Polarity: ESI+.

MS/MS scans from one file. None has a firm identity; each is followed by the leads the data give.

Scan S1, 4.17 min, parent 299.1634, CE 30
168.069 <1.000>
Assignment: Candidate ion formulas, none certain: C11H27N2O5S+ (score 0.63, explains 68%). The first would be C11H26N2O5S as [M+H]+. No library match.

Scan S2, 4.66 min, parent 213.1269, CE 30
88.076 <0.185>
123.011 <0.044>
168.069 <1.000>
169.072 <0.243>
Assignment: Losses from the precursor: C2H7N to 168.069. Formula: undetermined. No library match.

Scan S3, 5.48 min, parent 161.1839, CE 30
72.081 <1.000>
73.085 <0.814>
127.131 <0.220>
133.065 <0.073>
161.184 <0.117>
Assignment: Ion formula C8H22N3+; adduct and structure open. The selected precursor is its M+1 isotope peak.

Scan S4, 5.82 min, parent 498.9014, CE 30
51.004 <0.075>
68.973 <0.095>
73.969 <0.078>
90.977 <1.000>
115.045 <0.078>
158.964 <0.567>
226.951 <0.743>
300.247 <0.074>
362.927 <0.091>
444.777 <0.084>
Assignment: Likely salt cluster ion: C7H3O10F6Na6+.

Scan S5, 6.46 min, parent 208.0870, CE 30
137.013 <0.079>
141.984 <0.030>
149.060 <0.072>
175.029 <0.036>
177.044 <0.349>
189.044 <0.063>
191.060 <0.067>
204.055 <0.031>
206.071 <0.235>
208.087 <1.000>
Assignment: Losses from the precursor: NH3 to 191.060, CH5N to 177.044. Formula: undetermined. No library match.

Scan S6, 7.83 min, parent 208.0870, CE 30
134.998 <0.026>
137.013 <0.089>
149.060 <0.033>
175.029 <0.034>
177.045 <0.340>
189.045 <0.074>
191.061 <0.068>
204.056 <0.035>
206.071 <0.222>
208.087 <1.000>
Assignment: Losses from the precursor: NH3 to 191.061, CH5N to 177.045. Candidate ion formulas, none certain: C13H10N3+ (score 0.95, explains 38%). The first would be C13H9N3 as [M+H]+. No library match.

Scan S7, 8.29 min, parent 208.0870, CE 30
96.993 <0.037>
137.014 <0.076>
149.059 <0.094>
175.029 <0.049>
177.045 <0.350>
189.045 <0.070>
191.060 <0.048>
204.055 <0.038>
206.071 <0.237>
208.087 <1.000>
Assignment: Losses from the precursor: NH3 to 191.060, CH5N to 177.045. Formula: undetermined. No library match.

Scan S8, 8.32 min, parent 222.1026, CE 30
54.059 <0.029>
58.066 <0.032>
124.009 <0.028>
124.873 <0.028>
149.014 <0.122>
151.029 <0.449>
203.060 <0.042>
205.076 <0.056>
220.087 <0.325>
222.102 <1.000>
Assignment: Losses from the precursor: NH3 to 205.076. By mass alone: 58.066 C3H8N+. Formula: undetermined. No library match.

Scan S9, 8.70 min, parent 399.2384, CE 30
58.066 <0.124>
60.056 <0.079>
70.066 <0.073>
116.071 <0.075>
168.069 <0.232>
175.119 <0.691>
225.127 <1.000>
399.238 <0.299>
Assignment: By mass alone: 116.071 C5H10NO2+, 70.066 C4H8N+. Formula: undetermined. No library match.

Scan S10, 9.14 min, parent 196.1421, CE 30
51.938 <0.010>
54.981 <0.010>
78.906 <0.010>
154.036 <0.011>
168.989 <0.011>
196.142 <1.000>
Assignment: Ion formula C8H19N3NaO+; adduct and structure open. This ion alone may not settle the call.

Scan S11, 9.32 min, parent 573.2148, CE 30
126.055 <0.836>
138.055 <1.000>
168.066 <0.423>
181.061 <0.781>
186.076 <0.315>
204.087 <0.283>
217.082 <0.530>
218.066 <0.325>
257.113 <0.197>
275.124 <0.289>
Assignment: By mass alone: 168.066 C8H10NO3+, 138.055 C7H8NO2+, 126.055 C6H8NO2+. Formula: undetermined. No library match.

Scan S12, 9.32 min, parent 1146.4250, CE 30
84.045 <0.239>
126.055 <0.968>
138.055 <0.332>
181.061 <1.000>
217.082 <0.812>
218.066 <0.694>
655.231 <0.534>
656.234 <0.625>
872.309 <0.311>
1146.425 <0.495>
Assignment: By mass alone: 138.055 C7H8NO2+, 126.055 C6H8NO2+, 84.045 C4H6NO+. Often a marker: 84.045 (glutamate or glutamine fragment); isomers are possible. Formula: undetermined. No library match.

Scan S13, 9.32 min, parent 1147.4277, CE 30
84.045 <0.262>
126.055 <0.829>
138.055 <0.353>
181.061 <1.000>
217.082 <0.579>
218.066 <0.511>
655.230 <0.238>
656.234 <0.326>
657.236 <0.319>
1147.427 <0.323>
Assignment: By mass alone: 138.055 C7H8NO2+, 126.055 C6H8NO2+, 84.045 C4H6NO+. Often a marker: 84.045 (glutamate or glutamine fragment); isomers are possible. Formula: undetermined. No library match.

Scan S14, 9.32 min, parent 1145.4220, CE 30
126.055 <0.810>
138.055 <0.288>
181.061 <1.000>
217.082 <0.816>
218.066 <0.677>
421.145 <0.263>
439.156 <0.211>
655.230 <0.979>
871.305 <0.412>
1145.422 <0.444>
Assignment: By mass alone: 138.055 C7H8NO2+, 126.055 C6H8NO2+. Formula: undetermined. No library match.

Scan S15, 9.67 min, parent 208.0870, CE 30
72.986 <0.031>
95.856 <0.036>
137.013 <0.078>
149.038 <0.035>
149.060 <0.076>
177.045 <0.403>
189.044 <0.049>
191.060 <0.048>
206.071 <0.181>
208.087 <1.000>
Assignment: Losses from the precursor: NH3 to 191.060, CH5N to 177.045. Formula: undetermined. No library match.
